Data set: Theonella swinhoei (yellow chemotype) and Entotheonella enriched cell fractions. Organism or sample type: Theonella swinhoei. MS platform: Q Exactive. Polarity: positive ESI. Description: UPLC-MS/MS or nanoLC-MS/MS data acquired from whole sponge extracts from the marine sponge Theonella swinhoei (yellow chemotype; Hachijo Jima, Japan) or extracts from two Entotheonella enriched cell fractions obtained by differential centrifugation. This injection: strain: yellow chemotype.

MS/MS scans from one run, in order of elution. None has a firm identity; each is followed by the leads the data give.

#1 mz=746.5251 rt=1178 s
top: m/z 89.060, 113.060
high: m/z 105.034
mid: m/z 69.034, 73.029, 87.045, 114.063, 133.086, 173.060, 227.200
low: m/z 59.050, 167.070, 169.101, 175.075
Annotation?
Best ion formula, uncertain: C36H76NO14+. Estimated probability 0.69.
Possible structures for C36H72O14 [M+NH4]+ (probability): CCCCCCCCCCCC(=O)OCCOCCOCCOCCOCCOCCOCCOCCOCCOCCOCCOCCO, p=34% | other, p=66%
Fragment ions: 69.034: C4H5O+ | 73.029: C3H5O2+ | 87.045: C4H7O2+ | 89.060: C4H9O2+ | 105.034: C7H5O+ | 113.060: C6H9O2+ | 167.070: C9H11O3+ | 175.075: C11H11O2+ | 227.200: C14H27O2+

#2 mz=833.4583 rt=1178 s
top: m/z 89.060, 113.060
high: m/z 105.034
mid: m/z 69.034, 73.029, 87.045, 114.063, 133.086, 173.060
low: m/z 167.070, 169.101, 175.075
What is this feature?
Small ions: 89.060 C4H9O2+, 87.045 C4H7O2+, 73.029 C3H5O2+. Possible markers: 89.060 (polyethylene glycol unit).

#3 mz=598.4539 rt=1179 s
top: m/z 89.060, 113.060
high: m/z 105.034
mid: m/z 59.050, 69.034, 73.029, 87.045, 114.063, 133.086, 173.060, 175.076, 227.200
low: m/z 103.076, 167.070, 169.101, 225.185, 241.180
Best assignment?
Candidate ion formulas, none certain: C30H64NO10+, score 0.42. Small ions: 89.060 C4H9O2+, 87.045 C4H7O2+, 73.029 C3H5O2+, 59.050 C3H7O+. Possible markers: 89.060 (polyethylene glycol unit).

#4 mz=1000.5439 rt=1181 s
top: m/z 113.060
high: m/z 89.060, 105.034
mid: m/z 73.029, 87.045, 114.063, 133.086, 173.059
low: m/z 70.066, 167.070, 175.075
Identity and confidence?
Small ions: 89.060 C4H9O2+, 87.045 C4H7O2+, 73.029 C3H5O2+. Possible markers: 89.060 (polyethylene glycol unit).

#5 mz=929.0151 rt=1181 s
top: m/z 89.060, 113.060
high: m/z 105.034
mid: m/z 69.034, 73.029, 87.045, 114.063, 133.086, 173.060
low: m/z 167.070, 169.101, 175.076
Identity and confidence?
Small ions: 89.060 C4H9O2+, 87.045 C4H7O2+, 73.029 C3H5O2+. Possible markers: 89.060 (polyethylene glycol unit).

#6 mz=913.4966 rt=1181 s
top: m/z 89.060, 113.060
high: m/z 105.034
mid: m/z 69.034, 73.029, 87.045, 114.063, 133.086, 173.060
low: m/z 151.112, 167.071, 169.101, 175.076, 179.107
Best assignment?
Small ions: 89.060 C4H9O2+, 87.045 C4H7O2+, 73.029 C3H5O2+. Possible markers: 89.060 (polyethylene glycol unit).

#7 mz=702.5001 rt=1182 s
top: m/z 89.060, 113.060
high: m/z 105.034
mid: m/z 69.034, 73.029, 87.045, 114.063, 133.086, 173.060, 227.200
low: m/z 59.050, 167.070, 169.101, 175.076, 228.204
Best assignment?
[M+NH4]+ of C34H68O13; probably CCCCCCCCCCCC(=O)OCCOCCOCCOCCOCCOCCOCCOCCOCCOCCOCCO or a near isomer. Estimated probability 0.71.
Possible structures for C34H68O13 [M+NH4]+ (probability): CCCCCCCCCCCC(=O)OCCOCCOCCOCCOCCOCCOCCOCCOCCOCCOCCO, p=71% | other, p=29%
Fragment ions: 59.050: C3H7O+ | 69.034: C4H5O+ | 73.029: C3H5O2+ | 87.045: C4H7O2+ | 89.060: C4H9O2+ | 105.034: C7H5O+ | 113.060: C6H9O2+ | 167.070: C9H11O3+ | 175.076: C11H11O2+ | 227.200: C14H27O2+

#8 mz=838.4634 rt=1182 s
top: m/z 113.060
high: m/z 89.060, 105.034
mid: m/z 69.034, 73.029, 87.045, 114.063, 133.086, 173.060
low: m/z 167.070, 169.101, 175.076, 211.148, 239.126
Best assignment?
Small ions: 89.060 C4H9O2+, 87.045 C4H7O2+, 73.029 C3H5O2+. Possible markers: 89.060 (polyethylene glycol unit).

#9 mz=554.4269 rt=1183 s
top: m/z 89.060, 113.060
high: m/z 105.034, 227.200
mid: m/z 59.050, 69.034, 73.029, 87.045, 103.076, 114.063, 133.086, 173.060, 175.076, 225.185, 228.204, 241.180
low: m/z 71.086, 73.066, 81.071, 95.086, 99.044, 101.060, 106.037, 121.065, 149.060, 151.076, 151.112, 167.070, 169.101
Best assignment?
Best ion formula, uncertain: C28H60NO9+. This spectrum alone may not be enough to confirm it. Estimated probability 0.64.
Fragment ions: 59.050: C3H7O+ | 69.034: C4H5O+ | 73.029: C3H5O2+ | 81.071: C6H9+ | 87.045: C4H7O2+ | 89.060: C4H9O2+ | 95.086: C7H11+ | 101.060: C5H9O2+ | 103.076: C5H11O2+ | 105.034: C7H5O+ | 113.060: C6H9O2+ | 167.070: C9H11O3+ | 169.101: C13H13+ | 175.076: C11H11O2+ | 225.185: C14H25O2+ | 227.200: C14H27O2+ | 241.180: C14H25O3+

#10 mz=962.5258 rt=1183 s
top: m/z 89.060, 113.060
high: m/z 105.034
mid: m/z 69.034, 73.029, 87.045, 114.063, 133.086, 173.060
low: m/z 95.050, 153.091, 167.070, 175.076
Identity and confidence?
Small ions: 89.060 C4H9O2+, 87.045 C4H7O2+, 73.029 C3H5O2+. Possible markers: 89.060 (polyethylene glycol unit).

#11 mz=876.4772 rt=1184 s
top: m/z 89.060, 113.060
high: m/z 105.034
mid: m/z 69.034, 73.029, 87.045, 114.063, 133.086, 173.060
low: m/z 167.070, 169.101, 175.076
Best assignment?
Small ions: 89.060 C4H9O2+, 87.045 C4H7O2+, 73.029 C3H5O2+. Possible markers: 89.060 (polyethylene glycol unit).

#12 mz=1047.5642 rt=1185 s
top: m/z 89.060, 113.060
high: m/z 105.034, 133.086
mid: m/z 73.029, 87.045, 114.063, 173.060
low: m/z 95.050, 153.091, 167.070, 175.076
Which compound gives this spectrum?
Small ions: 89.060 C4H9O2+, 87.045 C4H7O2+, 73.029 C3H5O2+. Possible markers: 89.060 (polyethylene glycol unit).

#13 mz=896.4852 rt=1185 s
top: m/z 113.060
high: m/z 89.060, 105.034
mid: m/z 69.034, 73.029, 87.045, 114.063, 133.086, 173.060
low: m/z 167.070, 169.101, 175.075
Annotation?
Small ions: 89.060 C4H9O2+, 87.045 C4H7O2+, 73.029 C3H5O2+. Possible markers: 89.060 (polyethylene glycol unit).

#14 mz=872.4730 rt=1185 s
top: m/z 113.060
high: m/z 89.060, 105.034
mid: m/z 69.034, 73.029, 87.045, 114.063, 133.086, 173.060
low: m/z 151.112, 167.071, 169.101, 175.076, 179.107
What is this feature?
Small ions: 89.060 C4H9O2+, 87.045 C4H7O2+, 73.029 C3H5O2+. Possible markers: 89.060 (polyethylene glycol unit).

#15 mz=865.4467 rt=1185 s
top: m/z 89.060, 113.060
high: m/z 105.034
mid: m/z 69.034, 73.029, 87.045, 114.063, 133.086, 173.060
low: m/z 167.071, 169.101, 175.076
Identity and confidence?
Small ions: 89.060 C4H9O2+, 87.045 C4H7O2+, 73.029 C3H5O2+. Possible markers: 89.060 (polyethylene glycol unit).

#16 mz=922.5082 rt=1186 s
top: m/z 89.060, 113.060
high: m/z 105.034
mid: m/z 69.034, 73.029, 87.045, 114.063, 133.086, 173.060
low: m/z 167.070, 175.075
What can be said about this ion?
Small ions: 89.060 C4H9O2+, 87.045 C4H7O2+, 73.029 C3H5O2+. Possible markers: 89.060 (polyethylene glycol unit).
